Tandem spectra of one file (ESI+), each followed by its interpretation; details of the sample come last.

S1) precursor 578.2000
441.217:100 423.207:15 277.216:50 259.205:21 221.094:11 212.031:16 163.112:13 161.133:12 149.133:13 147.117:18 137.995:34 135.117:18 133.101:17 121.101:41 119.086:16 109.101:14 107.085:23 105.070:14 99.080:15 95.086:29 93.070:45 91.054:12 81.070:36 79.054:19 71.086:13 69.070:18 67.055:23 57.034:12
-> Fragments with one fitting formula: 163.112 C11H15O+, 161.133 C12H17+, 149.133 C11H17+, 147.117 C11H15+, 135.117 C10H15+, 133.101 C10H13+, 121.101 C9H13+, 119.086 C9H11+, 109.101 C8H13+, 107.085 C8H11+, 105.070 C8H9+, 99.080 C6H11O+, 95.086 C7H11+, 93.070 C7H9+, 91.054 C7H7+, 81.070 C6H9+, 79.054 C6H7+, 71.086 C5H11+, 69.070 C5H9+, 67.055 C5H7+, 57.034 C3H5O+. RT = 3.5 min

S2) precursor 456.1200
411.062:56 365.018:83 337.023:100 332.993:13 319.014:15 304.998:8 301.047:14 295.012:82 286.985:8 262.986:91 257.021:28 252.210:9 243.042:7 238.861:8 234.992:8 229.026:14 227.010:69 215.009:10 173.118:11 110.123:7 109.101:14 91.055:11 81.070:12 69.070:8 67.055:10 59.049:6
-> Precursor loses C2H7N to 411.062. Fragments with one fitting formula: 109.101 C8H13+, 91.055 C7H7+, 81.070 C6H9+, 69.070 C5H9+, 67.055 C5H7+, 59.049 C3H7O+. RT = 3.4 min

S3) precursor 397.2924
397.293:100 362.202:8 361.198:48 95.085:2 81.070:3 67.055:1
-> Composition C21H42NaO5+; not identified further. This ion alone may not settle the call. RT = 3.5 min

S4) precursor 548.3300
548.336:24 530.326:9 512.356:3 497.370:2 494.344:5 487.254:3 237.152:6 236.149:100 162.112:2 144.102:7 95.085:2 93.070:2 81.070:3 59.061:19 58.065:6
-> Fragments with one fitting formula: 59.061 C2H7N2+, 58.065 C3H8N+. RT = 3.5 min

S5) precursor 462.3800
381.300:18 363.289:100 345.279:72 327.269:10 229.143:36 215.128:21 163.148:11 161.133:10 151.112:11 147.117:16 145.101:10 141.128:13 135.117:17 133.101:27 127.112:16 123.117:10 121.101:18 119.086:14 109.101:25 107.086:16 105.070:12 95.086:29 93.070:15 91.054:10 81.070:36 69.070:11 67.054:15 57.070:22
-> Candidate ion formulas, none certain: C25H52NO6+ (100% of fragment height). Fragments with one fitting formula: 163.148 C12H19+, 161.133 C12H17+, 151.112 C10H15O+, 147.117 C11H15+, 145.101 C11H13+, 141.128 C9H17O+, 135.117 C10H15+, 133.101 C10H13+, 127.112 C8H15O+, 123.117 C9H15+, 121.101 C9H13+, 119.086 C9H11+, 109.101 C8H13+, 107.086 C8H11+, 105.070 C8H9+, 95.086 C7H11+, 93.070 C7H9+, 91.054 C7H7+, 81.070 C6H9+, 69.070 C5H9+, 67.054 C5H7+, 57.070 C4H9+. RT = 3.4 min

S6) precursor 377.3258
305.283:20[C21H37O+] 305.246:37 287.273:21[C21H35+] 259.242:25[C19H31+] 163.148:26[C12H19+] 149.133:23[C11H17+] 147.117:29[C11H15+] 135.117:25[C10H15+] 133.101:44[C10H13+] 127.112:21[C8H15O+] 123.116:21[C9H15+] 121.101:45[C9H13+] 119.086:39[C9H11+] 109.101:58[C8H13+] 107.086:47[C8H11+] 105.070:24[C8H9+] 97.101:28[C7H13+] 95.086:100[C7H11+] 93.070:52[C7H9+] 91.054:23[C7H7+] 83.086:34[C6H11+] 81.070:97[C6H9+] 79.054:29[C6H7+] 71.086:23[C5H11+] 69.070:47[C5H9+] 67.055:60[C5H7+] 57.070:66[C4H9+] 55.055:22[C4H7+]
-> C21H45O5+; most likely C21H44O5 as [M+H]+. No structure assigned. (p = 0.72). RT = 3.3 min

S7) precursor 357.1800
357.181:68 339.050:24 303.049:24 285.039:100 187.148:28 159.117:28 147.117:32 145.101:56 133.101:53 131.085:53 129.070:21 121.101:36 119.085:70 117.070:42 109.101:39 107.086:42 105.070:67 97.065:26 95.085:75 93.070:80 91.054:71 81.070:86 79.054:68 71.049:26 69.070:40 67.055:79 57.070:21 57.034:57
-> Fragments with one fitting formula: 159.117 C12H15+, 147.117 C11H15+, 145.101 C11H13+, 133.101 C10H13+, 131.085 C10H11+, 129.070 C10H9+, 121.101 C9H13+, 119.085 C9H11+, 117.070 C9H9+, 109.101 C8H13+, 107.086 C8H11+, 105.070 C8H9+, 97.065 C6H9O+, 95.085 C7H11+, 93.070 C7H9+, 91.054 C7H7+, 81.070 C6H9+, 79.054 C6H7+, 71.049 C4H7O+, 69.070 C5H9+, 67.055 C5H7+, 57.070 C4H9+, 57.034 C3H5O+. Possible markers: 91.054 (benzyl or tropylium). RT = 3.5 min

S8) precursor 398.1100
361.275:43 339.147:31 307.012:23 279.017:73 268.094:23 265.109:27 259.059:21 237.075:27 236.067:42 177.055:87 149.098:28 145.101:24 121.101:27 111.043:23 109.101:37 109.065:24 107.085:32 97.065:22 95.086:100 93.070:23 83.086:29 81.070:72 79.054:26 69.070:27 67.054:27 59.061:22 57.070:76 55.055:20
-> Candidate ion formulas, none certain: C14H24NO10S+ (86% of fragment height). If C14H24NO10S+: fragments: 279.017 C9H11O8S+, 265.109 C11H21O5S+, 237.075 C12H13O5+, 177.055 C10H9O3+, 145.101 C11H13+, 121.101 C9H13+, 111.043 C6H7O2+, 109.101 C8H13+, 109.065 C7H9O+, 107.085 C8H11+, 97.065 C6H9O+, 95.086 C7H11+, 93.070 C7H9+, 83.086 C6H11+, 81.070 C6H9+, 79.054 C6H7+, 69.070 C5H9+, 67.054 C5H7+, 57.070 C4H9+, 55.055 C4H7+. RT = 3.3 min

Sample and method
Source given for the study: environmental samples
MS platform: Q Exactive
Study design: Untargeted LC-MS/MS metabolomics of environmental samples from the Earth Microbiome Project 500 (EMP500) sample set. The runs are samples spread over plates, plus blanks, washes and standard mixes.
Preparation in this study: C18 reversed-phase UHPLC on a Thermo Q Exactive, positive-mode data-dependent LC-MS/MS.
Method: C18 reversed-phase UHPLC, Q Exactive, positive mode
Study: EMP 500 Metabolomics
